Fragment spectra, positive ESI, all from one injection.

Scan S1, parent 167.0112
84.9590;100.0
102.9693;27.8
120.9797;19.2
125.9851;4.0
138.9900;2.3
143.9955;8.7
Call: Likely inorganic or metal-containing ion. Observed at 4.6 min.

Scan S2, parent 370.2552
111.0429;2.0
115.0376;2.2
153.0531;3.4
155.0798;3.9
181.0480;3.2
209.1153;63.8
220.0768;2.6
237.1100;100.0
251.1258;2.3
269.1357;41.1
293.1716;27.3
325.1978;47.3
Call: Best ion formula, uncertain: C20H36NO5+. Observed at 4.9 min.
Peak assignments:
- m/z 325.1978 C18H29O5+ (loss of C2H7N)
- m/z 293.1716 C17H25O4+ (loss of C3H11NO)
- m/z 269.1357 C14H21O5+
- m/z 209.1153 C12H17O3+

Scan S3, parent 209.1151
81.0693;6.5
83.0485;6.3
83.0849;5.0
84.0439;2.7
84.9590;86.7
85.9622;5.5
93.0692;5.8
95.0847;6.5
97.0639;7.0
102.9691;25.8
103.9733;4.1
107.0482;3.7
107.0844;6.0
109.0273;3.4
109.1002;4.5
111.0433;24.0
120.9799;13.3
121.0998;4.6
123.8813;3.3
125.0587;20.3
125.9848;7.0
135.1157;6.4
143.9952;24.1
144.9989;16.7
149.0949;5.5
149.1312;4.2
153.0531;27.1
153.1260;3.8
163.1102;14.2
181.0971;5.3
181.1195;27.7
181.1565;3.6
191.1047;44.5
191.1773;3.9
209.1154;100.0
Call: The ion is C12H17O3+. Observed at 4.9 min.

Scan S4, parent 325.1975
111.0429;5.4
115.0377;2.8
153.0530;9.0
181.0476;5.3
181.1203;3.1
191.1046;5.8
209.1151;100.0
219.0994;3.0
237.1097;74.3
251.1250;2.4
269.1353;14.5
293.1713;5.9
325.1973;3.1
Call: Likely formula C18H28O5 ([M+H]+, ion C18H29O5+). Observed at 4.9 min.
Peak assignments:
- m/z 325.1973 C18H29O5+ (precursor)
- m/z 293.1713 C17H25O4+ (loss of CH4O)
- m/z 269.1353 C14H21O5+ (loss of C4H8)
- m/z 237.1097 C13H17O4+ (loss of C5H12O)
- m/z 209.1151 C12H17O3+
- m/z 191.1046 C12H15O2+
- m/z 181.0476 C9H9O4+
- m/z 153.0530 C8H9O3+
- m/z 111.0429 C6H7O2+

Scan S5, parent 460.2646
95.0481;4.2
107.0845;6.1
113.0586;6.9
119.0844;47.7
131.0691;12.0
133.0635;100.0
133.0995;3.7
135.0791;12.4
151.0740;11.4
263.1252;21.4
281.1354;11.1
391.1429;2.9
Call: Best ion formula, uncertain: C26H38NO6+. Observed at 4.7 min.
Peak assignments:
- m/z 281.1354 C15H21O5+
- m/z 263.1252 C15H19O4+
- m/z 151.0740 C9H11O2+
- m/z 135.0791 C9H11O+
- m/z 133.0635 C9H9O+
- m/z 131.0691 C6H11O3+
- m/z 119.0844 C9H11+
- m/z 113.0586 C6H9O2+
- m/z 107.0845 C8H11+
- m/z 95.0481 C6H7O+

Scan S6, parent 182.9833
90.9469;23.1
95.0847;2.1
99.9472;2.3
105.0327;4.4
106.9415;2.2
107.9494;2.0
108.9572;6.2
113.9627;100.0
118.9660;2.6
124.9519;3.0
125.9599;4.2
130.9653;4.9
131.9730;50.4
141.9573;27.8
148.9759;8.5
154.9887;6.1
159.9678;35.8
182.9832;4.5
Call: Likely inorganic or metal-containing ion. Observed at 4.8 min.

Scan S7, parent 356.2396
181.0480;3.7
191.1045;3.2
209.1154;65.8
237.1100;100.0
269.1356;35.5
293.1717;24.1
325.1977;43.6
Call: Likely formula C19H30O5 ([M+NH4]+, ion C19H34NO5+). This scan alone may not settle the call. Observed at 4.9 min.
Peak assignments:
- m/z 325.1977 C18H29O5+ (loss of CH5N)
- m/z 293.1717 C17H25O4+ (loss of C2H9NO)
- m/z 269.1356 C14H21O5+ (loss of C5H13N)
- m/z 209.1154 C12H17O3+

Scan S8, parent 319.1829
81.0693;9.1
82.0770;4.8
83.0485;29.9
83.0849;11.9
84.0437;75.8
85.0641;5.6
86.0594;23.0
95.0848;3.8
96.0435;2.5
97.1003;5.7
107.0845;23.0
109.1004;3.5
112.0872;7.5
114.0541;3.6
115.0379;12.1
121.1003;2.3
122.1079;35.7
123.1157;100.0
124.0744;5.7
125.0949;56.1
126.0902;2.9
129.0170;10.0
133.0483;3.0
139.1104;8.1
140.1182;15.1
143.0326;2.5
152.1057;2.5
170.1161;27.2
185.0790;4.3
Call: Likely formula C14H23NO6 ([M+NH4]+, ion C14H27N2O6+). This ion alone may not settle the call. Observed at 4.5 min.
Peak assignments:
- m/z 185.0790 C9H13O4+
- m/z 170.1161 C9H16NO2+
- m/z 139.1104 C9H15O+
- m/z 129.0170 C5H5O4+
- m/z 125.0949 C8H13O+
- m/z 124.0744 C7H10NO+
- m/z 123.1157 C9H15+
- m/z 115.0379 C5H7O3+
- m/z 107.0845 C8H11+
- m/z 97.1003 C7H13+
- m/z 86.0594 C4H8NO+
- m/z 85.0641 C5H9O+
- m/z 84.0437 C4H6NO+
- m/z 83.0849 C6H11+
- m/z 83.0485 C5H7O+
- m/z 81.0693 C6H9+

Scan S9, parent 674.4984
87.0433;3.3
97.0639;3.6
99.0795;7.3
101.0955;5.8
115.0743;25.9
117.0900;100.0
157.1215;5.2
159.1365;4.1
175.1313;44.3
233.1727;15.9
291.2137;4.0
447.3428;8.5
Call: Likely PPG (11), CC(O)COC(C)COC(C)COC(C)COC(C)COC(C)COC(C)COC(C)COC(C)COC(C)COC(C)CO (C33H68O12, [M+NH4]+). Observed at 4.6 min.
Peak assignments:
- m/z 233.1727 C12H25O4+
- m/z 175.1313 C9H19O3+
- m/z 159.1365 C9H19O2+
- m/z 157.1215 C9H17O2+
- m/z 117.0900 C6H13O2+
- m/z 115.0743 C6H11O2+
- m/z 101.0955 C6H13O+
- m/z 99.0795 C6H11O+
Chance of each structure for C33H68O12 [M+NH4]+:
- PPG (11), CC(O)COC(C)COC(C)COC(C)COC(C)COC(C)COC(C)COC(C)COC(C)COC(C)COC(C)CO: 0.71
- none of these: 0.29

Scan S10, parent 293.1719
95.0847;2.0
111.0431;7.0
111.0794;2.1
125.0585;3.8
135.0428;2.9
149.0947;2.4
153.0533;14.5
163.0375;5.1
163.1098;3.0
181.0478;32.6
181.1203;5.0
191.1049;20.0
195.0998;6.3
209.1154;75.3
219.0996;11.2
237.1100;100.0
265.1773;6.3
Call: Likely formula C17H24O4 ([M+H]+, ion C17H25O4+). Observed at 4.9 min.
Peak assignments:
- m/z 265.1773 C16H25O3+ (loss of CO)
- m/z 237.1100 C13H17O4+ (loss of C4H8)
- m/z 219.0996 C13H15O3+ (loss of C4H10O)
- m/z 209.1154 C12H17O3+ (loss of C5H8O)
- m/z 195.0998 C11H15O3+ (loss of C6H10O)
- m/z 191.1049 C12H15O2+
- m/z 181.1203 C11H17O2+
- m/z 181.0478 C9H9O4+
- m/z 163.0375 C9H7O3+
- m/z 153.0533 C8H9O3+
- m/z 111.0431 C6H7O2+

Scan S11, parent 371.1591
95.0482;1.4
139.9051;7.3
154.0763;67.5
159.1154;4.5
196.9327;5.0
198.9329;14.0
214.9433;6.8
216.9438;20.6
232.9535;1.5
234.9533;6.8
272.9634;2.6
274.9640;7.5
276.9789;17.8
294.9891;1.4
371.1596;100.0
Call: Likely siloxane background ion. This scan alone may not settle the call. Observed at 4.8 min.

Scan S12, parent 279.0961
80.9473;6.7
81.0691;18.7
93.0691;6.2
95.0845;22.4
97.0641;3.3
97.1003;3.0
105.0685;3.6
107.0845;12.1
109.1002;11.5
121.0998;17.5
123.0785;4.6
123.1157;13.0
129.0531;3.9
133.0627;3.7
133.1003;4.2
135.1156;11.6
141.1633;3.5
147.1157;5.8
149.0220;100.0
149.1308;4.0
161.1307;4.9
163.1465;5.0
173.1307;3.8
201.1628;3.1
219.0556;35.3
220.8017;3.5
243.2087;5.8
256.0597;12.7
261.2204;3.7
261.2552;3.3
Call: Fragments with one fitting formula: 135.1156 C10H15+, 123.1157 C9H15+, 121.0998 C9H13+, 109.1002 C8H13+, 107.0845 C8H11+, 95.0845 C7H11+, 93.0691 C7H9+, 81.0691 C6H9+. Observed at 4.6 min.

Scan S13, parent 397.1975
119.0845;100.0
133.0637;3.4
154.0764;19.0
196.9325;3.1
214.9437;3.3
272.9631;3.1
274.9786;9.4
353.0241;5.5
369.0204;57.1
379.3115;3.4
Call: The ion is C24H29O5+. This scan alone may not settle the call. Observed at 4.5 min.
Peak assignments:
- m/z 154.0764 C12H10+•
- m/z 119.0845 C9H11+
Chance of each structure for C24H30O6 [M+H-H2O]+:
- Dimethyldibenzylidene sorbitol, Cc1ccc(C2OC3COC(c4ccc(C)c(C)c4)OC3C(C(O)CO)O2)cc1C: 0.17
- Cc1ccc(C)c(C2OC3COC(c4cc(C)ccc4C)OC3C(C(O)CO)O2)c1: 0.06
- none of these: 0.77

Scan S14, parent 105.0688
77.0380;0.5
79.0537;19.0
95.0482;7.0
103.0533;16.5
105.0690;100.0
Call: The ion is C8H9+. Observed at 4.8 min.

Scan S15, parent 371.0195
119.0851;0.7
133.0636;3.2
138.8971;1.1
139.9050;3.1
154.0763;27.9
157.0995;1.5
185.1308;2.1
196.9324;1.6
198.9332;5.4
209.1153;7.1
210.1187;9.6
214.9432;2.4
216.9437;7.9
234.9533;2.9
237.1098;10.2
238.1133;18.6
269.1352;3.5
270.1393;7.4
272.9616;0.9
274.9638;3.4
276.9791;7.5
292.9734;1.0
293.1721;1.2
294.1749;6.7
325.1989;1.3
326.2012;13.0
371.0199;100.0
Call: Likely inorganic or metal-containing ion. This scan alone may not settle the call. Observed at 4.9 min.

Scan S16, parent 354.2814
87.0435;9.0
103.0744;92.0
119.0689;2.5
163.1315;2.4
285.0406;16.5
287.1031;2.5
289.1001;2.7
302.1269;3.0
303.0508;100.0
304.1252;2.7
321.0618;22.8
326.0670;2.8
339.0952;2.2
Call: Fragments with one fitting formula: 103.0744 C5H11O2+, 87.0435 C4H7O2+. Observed at 4.7 min.

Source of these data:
Sample origin: Homo sapiens
MS platform: Q Exactive
Sample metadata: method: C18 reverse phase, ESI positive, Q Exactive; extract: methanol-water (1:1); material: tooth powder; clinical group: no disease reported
Project: phase2 1000 teeth
Tags: Teeth, Stains
